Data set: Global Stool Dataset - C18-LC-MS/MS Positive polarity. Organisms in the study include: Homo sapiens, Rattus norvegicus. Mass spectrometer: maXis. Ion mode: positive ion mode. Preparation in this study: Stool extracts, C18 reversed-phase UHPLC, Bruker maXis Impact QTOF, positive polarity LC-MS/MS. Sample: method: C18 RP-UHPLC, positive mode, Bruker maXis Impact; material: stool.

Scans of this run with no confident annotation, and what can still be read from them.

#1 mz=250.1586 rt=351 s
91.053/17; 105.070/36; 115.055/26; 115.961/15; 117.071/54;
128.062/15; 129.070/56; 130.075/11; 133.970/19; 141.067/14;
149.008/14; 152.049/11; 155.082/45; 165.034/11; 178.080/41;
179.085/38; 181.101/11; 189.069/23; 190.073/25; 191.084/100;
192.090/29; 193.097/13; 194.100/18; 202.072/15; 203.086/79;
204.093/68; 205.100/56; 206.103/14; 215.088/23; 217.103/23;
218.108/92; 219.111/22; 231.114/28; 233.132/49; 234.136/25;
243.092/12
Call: Composition C18H20N+; not identified further.

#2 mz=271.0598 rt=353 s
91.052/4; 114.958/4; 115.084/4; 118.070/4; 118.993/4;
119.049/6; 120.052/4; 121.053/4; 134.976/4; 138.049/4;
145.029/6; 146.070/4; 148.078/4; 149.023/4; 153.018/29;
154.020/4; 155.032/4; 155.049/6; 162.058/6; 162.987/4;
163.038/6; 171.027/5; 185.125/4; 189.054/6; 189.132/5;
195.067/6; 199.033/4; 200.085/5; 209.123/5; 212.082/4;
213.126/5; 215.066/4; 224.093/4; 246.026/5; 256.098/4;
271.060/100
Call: Composition C15H11O5+; not identified further.

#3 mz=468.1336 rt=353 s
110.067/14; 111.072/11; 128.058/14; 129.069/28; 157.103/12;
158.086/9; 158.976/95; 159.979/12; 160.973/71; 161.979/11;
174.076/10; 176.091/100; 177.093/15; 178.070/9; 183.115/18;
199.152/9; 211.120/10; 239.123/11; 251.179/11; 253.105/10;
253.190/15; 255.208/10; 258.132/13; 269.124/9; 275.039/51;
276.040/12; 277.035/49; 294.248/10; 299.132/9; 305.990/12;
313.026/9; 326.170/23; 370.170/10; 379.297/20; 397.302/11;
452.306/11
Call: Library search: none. No formula scored well. Small ions: 129.069 C10H9+.

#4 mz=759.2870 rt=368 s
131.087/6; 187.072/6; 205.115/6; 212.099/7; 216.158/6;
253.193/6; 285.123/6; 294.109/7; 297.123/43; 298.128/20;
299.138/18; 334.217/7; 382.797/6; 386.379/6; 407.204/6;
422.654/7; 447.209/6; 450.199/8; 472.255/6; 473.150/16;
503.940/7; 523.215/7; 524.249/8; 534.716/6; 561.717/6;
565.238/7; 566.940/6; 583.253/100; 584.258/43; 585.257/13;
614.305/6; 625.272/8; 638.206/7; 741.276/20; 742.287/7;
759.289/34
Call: Ion C39H43N4O12+, likely [M+H]+ of C39H42N4O12; structure open. A better scan would help confirm this.

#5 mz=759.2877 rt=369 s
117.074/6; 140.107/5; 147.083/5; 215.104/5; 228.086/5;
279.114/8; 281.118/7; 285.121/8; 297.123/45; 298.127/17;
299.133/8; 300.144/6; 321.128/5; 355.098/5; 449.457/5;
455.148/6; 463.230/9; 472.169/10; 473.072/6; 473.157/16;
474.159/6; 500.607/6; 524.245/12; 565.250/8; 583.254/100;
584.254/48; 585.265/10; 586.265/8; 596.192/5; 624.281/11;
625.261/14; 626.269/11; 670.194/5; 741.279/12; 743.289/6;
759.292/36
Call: Ion C39H43N4O12+, likely [M+H]+ of C39H42N4O12; structure open. Class: Tetrapyrroles and derivatives. A better scan would help confirm this.

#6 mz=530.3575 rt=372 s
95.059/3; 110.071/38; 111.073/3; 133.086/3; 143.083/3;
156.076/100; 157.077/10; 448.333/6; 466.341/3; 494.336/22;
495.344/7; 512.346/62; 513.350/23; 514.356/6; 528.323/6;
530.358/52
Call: Main product ions: 512.346 C30H46N3O4+, 494.336 C30H44N3O3+, 448.333 C29H42N3O+, 156.076 C6H10N3O2+, 110.071 C5H8N3+. [M+H]+ of C30H47N3O5; probably His-DCA, CC(CCC(=O)NC(Cc1cnc[nH]1)C(=O)O)C1CCC2C3CCC4CC(O)CCC4(C)C3CC(O)C12C or a near isomer. Class: Steroids and steroid derivatives.

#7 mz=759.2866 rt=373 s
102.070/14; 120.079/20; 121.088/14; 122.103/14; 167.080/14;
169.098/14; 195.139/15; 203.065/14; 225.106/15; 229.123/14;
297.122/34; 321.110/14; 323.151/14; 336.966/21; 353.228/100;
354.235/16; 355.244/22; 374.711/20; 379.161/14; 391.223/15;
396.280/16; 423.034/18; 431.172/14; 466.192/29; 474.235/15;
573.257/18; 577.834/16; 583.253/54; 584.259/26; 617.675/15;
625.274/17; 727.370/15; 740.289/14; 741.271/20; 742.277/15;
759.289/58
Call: Ion C39H43N4O12+, likely [M+H]+ of C39H42N4O12; structure open. Class: Tetrapyrroles and derivatives. A better scan would help confirm this.

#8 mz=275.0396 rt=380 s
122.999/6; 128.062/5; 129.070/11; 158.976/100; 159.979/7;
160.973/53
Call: Best ion formula, uncertain: C16H13Cl2+.

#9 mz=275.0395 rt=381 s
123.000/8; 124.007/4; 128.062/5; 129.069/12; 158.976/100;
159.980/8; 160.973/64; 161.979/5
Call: Best ion formula, uncertain: C16H13Cl2+.

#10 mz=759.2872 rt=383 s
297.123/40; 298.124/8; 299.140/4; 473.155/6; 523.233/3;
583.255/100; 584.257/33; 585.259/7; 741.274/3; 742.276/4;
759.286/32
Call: Ion C39H43N4O12+, likely [M+H]+ of C39H42N4O12; structure open. Class: Tetrapyrroles and derivatives.

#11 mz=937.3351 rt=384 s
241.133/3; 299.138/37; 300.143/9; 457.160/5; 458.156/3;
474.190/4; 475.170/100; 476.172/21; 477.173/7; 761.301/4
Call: Tentatively Bilirubin diglucuronide, C=CC1=C(C)C(=Cc2[nH]c(Cc3[nH]c(C=C4NC(=O)C(C)=C4C=C)c(C)c3CCC(=O)OC3OC(C(=O)O)C(O)C(O)C3O)c(CCC(=O)OC3OC(C(=O)O)C(O)C(O)C3O)c2C)NC1=O or a related isomer (C45H52N4O18, [M+H]+). Class: Tetrapyrroles and derivatives.
Chance of each structure for C45H52N4O18 [M+H]+: Bilirubin diglucuronide, C=CC1=C(C)C(=Cc2[nH]c(Cc3[nH]c(C=C4NC(=O)C(C)=C4C=C)c(C)c3CCC(=O)OC3OC(C(=O)O)C(O)C(O)C3O)c(CCC(=O)OC3OC(C(=O)O)C(O)C(O)C3O)c2C)NC1=O (30%); C=CC1=C(C)C(OC(=O)C2OC(O)C(O)C(O)C2O)=NC1=Cc1[nH]c(Cc2[nH]c(C=C3N=C(OC(=O)C4OC(O)C(O)C(O)C4O)C(C=C)=C3C)c(C)c2CCC(=O)O)c(CCC(=O)O)c1C (4%); something else (66%)

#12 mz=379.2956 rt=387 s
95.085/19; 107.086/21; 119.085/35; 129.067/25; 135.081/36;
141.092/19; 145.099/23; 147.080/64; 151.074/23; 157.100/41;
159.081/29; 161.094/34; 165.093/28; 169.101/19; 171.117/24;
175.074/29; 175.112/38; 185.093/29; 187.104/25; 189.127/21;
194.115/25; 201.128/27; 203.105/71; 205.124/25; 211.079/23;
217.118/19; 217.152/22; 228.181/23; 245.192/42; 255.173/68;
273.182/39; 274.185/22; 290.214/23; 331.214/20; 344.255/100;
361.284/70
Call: Best ion formula, uncertain: C22H39N2O3+. A better scan would help confirm this.

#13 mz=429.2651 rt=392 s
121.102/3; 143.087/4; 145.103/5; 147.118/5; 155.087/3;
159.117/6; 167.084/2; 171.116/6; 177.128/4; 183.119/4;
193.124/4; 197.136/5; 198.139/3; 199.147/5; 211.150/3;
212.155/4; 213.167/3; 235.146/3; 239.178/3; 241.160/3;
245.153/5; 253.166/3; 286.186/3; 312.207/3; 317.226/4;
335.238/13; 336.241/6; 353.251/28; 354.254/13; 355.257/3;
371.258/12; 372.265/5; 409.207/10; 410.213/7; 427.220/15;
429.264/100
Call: Best ion formula, uncertain: C26H37O5+. A better scan would help confirm this.

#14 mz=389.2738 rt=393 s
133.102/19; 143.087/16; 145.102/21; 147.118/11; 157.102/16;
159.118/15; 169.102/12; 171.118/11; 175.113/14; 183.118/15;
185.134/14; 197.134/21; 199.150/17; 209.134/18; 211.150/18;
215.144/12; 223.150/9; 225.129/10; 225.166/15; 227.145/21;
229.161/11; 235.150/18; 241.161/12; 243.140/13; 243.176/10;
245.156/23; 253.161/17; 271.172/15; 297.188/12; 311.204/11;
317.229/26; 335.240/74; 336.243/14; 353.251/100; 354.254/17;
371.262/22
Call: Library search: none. No formula scored well. Neutral losses: H2O to 371.262, 2 H2O to 353.251, 3 H2O to 335.240.

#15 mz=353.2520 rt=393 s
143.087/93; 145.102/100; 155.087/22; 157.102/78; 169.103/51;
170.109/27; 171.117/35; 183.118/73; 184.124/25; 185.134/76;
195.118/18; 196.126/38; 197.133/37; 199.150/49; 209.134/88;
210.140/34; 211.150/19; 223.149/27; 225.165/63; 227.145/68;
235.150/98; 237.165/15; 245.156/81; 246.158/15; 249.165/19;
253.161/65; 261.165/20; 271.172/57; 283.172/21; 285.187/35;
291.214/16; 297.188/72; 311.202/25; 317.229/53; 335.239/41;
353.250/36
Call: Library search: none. No formula scored well. Neutral losses: 2 H2O to 317.229, C4H8 to 297.188.

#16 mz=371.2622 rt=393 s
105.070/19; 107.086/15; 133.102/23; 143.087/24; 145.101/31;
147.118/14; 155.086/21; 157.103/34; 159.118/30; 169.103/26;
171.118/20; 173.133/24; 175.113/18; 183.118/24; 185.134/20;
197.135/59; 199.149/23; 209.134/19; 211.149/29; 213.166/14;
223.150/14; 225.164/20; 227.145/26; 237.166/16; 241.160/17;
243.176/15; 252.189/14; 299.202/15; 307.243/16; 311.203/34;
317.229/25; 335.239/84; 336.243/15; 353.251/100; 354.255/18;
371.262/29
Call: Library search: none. Formula candidates: C21H39O3S+ (56% of fragment height). Neutral losses: H2O to 353.251, 2 H2O to 335.239, 3 H2O to 317.229. Small ions: 145.101 C11H13+, 133.102 C10H13+, 105.070 C8H9+.
